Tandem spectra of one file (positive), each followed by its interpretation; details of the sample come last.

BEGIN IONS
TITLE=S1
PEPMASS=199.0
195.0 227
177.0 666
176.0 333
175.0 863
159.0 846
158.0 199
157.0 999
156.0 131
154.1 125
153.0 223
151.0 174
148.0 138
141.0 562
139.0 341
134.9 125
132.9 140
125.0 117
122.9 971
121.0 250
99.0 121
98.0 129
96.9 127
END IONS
Likely inorganic or metal-containing ion. This scan alone may not settle the call. tR 5.5 min.

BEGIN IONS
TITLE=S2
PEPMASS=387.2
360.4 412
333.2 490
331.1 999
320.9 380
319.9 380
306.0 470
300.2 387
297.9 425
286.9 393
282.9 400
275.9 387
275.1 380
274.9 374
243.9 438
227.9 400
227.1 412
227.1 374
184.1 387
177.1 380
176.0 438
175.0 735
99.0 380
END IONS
Best ion formula, uncertain: C21H27N2O5+. This scan alone may not settle the call. tR 5.6 min.

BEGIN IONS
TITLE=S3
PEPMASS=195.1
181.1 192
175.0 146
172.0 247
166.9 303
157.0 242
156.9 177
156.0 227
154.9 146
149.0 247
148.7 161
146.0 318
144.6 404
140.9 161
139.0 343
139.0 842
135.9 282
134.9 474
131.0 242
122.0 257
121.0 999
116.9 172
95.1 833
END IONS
Best ion formula, uncertain: C11H15O3+. This scan alone may not settle the call. tR 5.6 min.

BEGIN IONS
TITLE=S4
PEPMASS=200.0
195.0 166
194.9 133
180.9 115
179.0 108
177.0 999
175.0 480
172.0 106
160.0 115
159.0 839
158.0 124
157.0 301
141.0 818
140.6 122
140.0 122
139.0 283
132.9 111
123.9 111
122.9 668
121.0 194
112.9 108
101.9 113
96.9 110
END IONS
Likely inorganic or metal-containing ion. This scan alone may not settle the call. tR 5.8 min.

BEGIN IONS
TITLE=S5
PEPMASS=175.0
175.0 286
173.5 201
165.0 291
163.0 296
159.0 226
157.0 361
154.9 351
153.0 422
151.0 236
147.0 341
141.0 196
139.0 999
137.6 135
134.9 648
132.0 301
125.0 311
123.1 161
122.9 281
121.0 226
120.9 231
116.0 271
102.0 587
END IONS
Best ion formula, uncertain: C2H7O5S2+. This scan alone may not settle the call. tR 5.9 min.

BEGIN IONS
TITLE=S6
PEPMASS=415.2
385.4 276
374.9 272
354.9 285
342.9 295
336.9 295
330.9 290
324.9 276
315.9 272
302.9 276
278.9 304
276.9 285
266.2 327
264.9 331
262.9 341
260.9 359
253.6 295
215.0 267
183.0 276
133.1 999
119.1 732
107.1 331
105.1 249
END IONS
Best ion formula, uncertain: C24H31O6+. This scan alone may not settle the call. tR 5.9 min.

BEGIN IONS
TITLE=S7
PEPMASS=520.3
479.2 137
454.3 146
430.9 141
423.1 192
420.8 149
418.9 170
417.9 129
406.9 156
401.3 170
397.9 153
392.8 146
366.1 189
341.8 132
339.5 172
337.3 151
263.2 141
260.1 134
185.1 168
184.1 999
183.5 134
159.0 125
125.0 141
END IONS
The ion is C26H51NO7P+. This scan alone may not settle the call. tR 6.0 min.

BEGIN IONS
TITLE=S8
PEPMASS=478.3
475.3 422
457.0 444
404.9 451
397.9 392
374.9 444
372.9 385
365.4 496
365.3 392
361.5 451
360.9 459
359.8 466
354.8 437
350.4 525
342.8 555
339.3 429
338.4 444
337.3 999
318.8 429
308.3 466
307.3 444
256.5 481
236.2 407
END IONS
Best ion formula, uncertain: C23H45NO7P+. This scan alone may not settle the call. tR 6.0 min.

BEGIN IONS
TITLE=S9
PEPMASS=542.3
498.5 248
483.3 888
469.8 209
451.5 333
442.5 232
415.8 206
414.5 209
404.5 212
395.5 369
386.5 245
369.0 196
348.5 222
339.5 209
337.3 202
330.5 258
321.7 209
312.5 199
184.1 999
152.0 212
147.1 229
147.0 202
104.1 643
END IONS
Best ion formula, uncertain: C26H50NNaO7P+. This scan alone may not settle the call. tR 6.1 min.

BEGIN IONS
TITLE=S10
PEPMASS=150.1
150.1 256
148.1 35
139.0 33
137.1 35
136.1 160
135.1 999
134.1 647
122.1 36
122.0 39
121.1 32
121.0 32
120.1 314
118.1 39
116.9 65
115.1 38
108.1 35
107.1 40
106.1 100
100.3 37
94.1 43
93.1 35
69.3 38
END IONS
Best ion formula, uncertain: C10H16N+. This scan alone may not settle the call. tR 6.1 min.

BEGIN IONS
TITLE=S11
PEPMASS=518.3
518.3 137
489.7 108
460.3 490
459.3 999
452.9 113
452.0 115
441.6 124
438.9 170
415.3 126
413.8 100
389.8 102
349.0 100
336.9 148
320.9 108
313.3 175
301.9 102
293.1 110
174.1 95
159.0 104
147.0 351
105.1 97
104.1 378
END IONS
Tentatively the lipid LPC 16:0 (C24H50NO7P, [M+Na]+). This scan alone may not settle the call. tR 6.3 min.

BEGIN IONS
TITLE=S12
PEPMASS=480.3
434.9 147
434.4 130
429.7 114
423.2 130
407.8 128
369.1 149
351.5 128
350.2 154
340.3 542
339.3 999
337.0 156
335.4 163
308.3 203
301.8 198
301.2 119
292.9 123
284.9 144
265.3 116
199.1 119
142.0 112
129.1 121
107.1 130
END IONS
The ion is C23H47NO7P+. This scan alone may not settle the call. tR 6.3 min.

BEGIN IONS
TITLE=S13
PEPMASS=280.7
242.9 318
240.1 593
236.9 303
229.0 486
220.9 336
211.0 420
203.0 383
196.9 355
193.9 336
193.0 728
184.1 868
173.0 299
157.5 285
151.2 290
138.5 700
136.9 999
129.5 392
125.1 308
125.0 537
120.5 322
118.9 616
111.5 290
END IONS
Likely inorganic or metal-containing ion. This scan alone may not settle the call. tR 6.3 min.

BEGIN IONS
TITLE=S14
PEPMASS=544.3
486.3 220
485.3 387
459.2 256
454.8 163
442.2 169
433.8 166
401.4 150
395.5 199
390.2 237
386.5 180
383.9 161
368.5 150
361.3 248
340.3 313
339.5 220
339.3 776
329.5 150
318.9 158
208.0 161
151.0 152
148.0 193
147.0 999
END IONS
The ion is C26H52NNaO7P+. This scan alone may not settle the call. tR 6.3 min.

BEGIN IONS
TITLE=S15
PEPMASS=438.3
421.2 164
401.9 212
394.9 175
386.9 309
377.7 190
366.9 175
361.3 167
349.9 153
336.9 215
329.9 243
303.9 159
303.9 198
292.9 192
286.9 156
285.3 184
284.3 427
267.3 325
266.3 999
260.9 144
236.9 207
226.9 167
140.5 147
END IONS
The ion is C21H45NO6P+. This scan alone may not settle the call. tR 6.4 min.

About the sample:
Sample origin: Homo sapiens
Acquired on: maXis
Study design: Mucus samples from cystic fibrosis patients (paired lung and sinus), non-CF sinusitis patients and healthy controls were profiled by LC-MS/MS. The design allows comparing sample site (lung vs sinus) within patients.
Preparation in this study: Mucus samples analysed by UPLC-MS/MS on a maXis QTOF instrument.
Material: lung mucus (sputum)
Title: CF sinusitis samples
